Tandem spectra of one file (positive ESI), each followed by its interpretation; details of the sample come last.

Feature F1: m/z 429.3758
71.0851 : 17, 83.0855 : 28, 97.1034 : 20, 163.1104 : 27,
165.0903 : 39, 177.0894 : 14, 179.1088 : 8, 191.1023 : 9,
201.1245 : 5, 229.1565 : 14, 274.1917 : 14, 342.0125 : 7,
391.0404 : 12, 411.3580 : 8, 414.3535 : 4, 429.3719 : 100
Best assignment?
Ion formula probably C29H49O2+. Observed at 5.7 min.

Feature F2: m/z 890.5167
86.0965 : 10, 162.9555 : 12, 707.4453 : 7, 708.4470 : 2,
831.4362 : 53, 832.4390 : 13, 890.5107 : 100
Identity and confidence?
Precursor loses C3H9N to 831.4362. Small ions: 86.0965 C5H12N+. Commonly read as 86.0965 (leucine or isoleucine immonium), though other structures fit. Formula: undetermined. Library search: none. Observed at 5.6 min.

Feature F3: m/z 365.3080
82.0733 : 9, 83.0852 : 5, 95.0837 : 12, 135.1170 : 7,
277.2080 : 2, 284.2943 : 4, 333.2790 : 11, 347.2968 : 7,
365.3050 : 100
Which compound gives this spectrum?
Ion formula probably C23H41O3+. Observed at 5.5 min.

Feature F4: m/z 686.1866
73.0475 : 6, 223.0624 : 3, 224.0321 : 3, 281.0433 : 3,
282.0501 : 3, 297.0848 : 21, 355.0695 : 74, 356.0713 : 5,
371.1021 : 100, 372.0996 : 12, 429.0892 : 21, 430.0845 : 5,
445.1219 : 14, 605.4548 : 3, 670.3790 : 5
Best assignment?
Reads as siloxane background ion. Observed at 5.6 min.

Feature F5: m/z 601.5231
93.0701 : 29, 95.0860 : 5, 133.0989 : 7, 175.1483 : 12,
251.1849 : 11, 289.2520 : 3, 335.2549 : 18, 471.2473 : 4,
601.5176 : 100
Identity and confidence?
Ion formula probably C39H69O4+. Observed at 5.7 min.
Peak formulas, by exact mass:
601.5176 precursor
289.2520 C20H33O+
175.1483 C13H19+
95.0860 C7H11+
93.0701 C7H9+

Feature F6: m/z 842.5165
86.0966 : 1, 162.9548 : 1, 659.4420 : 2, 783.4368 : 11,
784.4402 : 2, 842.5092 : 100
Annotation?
Precursor loses C3H9N to 783.4368. Small ions: 86.0966 C5H12N+. Formula: undetermined. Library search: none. Observed at 5.8 min.

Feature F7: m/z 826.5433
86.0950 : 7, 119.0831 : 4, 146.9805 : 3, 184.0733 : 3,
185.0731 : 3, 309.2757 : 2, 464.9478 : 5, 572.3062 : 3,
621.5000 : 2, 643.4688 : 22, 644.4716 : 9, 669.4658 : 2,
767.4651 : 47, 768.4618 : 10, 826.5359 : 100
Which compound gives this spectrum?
Ion formula C46H78NNaO8P+; adduct and structure open. Observed at 5.9 min.

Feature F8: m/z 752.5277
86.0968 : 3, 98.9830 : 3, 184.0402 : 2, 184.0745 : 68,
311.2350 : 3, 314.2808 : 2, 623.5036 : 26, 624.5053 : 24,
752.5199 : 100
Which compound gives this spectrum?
Likely formula C42H74NO8P ([M+H]+, ion C42H75NO8P+). Observed at 5.6 min.
Peak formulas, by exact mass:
752.5199 precursor
623.5036 C41H67O4+ (CH8NO4P lost)
311.2350 C15H36O4P+
184.0745 C12H10NO+
86.0968 C5H12N+

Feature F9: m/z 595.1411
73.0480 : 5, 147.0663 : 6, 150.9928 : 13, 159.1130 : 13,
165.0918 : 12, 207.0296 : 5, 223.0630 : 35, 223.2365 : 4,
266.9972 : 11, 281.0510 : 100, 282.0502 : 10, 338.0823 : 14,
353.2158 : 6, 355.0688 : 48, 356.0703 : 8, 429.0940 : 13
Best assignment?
Small ions: 159.1130 C7H15N2O2+, 147.0663 C7H7N4+. Formula: undetermined. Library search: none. Observed at 5.4 min.

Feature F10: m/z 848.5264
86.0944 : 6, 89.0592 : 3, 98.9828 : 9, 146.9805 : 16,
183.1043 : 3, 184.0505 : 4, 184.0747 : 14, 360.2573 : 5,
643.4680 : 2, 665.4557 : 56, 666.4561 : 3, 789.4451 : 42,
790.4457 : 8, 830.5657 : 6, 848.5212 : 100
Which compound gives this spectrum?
Probably PC 40:10, C48H76NO8P, as [M+Na]+. Observed at 5.5 min.
Peak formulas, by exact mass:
848.5212 precursor
789.4451 C45H67NaO8P+ (C3H9N lost)
665.4557 C45H61O4+ (C3H15NNaO4P lost)
184.0747 C12H10NO+

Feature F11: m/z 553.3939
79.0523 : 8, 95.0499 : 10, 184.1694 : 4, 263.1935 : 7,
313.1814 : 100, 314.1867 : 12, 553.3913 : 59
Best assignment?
Ion formula probably C30H58NaO5S+. Observed at 5.9 min.

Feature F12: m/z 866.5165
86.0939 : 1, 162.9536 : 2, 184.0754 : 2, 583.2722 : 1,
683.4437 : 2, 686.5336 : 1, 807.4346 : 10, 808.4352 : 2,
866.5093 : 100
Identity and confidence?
Ion formula probably C48H78KNO8P+. This ion alone may not settle the call. Observed at 5.7 min.
Peak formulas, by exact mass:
866.5093 precursor
807.4346 C45H69KO8P+ (C3H9N lost)
184.0754 C12H10NO+

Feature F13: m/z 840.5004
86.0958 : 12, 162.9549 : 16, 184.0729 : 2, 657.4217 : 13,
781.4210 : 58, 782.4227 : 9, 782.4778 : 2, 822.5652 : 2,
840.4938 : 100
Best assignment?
Probably PC 38:8, C46H76NO8P, as [M+K]+. This ion alone may not settle the call. Observed at 5.6 min.
Peak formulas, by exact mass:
840.4938 precursor
781.4210 C43H67KO8P+ (C3H9N lost)
162.9549 C2H5KO4P+
86.0958 C5H12N+

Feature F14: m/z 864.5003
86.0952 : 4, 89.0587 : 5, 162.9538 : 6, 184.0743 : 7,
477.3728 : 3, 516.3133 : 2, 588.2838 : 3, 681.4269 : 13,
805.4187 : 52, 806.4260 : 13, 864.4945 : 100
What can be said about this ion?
Probably PC 40:10, C48H76NO8P, as [M+K]+. This ion alone may not settle the call. Observed at 5.5 min.
Peak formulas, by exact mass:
864.4945 precursor
806.4260 C45H68KO8P+•
805.4187 C45H67KO8P+ (C3H9N lost)
588.2838 C30H48KNO6P+
477.3728 C33H49O2+

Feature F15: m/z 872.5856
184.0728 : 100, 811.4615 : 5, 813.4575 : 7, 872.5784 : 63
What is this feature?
Likely formula C50H82NO9P ([M+H]+, ion C50H83NO9P+). This scan alone may not settle the call. Observed at 5.9 min.
Peak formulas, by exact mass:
872.5784 precursor
184.0728 C5H15NO4P+

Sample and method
Instrument: 6560 Q-TOF LC/MS
Study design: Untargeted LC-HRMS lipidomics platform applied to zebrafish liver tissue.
Run type: pooled QC
Dataset: Lipidomics of zebrafish liver tissues
Keywords: lipidomics
Accession: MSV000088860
